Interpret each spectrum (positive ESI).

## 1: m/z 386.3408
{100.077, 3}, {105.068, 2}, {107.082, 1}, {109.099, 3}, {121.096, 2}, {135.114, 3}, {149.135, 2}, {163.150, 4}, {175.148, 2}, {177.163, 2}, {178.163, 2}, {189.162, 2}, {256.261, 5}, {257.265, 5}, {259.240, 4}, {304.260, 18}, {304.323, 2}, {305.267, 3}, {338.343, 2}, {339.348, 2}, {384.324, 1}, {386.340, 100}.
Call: Tentative composition C26H44NO+. RT = 8.4 min

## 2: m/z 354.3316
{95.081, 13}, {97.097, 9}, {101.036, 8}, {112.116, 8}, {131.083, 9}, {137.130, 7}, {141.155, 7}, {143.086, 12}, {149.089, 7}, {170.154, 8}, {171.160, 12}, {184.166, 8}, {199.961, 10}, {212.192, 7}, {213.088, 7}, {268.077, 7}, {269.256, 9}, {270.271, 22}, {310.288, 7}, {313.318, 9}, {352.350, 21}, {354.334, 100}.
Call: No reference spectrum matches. Formula: undetermined. Fragments with one fitting formula: 143.086 C11H11+. RT = 8.4 min

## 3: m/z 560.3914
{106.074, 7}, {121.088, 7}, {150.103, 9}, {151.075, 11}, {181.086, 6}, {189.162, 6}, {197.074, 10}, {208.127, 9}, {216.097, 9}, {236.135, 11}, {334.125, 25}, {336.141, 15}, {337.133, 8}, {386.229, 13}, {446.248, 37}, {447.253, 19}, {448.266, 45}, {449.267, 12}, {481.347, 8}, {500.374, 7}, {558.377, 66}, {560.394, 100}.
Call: Likely formula C31H55NO6 ([M+Na]+, ion C31H55NNaO6+). This scan alone may not settle the call. (p = 0.78). RT = 8.3 min.
Annotated peaks: 560.394: precursor; 481.347: C26H50NaO6+ (loss of C5H5N); 448.266: C23H39NNaO6+; 446.248: C23H37NNaO6+; 386.229: C21H33NNaO4+; 336.141: C15H23NNaO6+; 334.125: C15H21NNaO6+; 181.086: C10H13O3+; 151.075: C9H11O2+

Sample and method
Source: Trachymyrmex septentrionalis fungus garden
Acquired on: maXis
Preparation in this study: Fungus garden extracted with DCM:MeOH 2:1; UPLC on Kinetex 1.7 um C18 column (50x2.1 mm) with maXis Q-TOF (Bruker) ESI MS/MS.
Study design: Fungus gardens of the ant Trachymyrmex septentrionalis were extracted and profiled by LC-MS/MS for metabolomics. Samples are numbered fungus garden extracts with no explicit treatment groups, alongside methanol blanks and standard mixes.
This injection: method: C18 UHPLC, maXis Q-TOF ESI; extract: DCM:MeOH 2:1; material: fungus garden
Title: 20180213 NSF FGA metadata MassIVE
Accession: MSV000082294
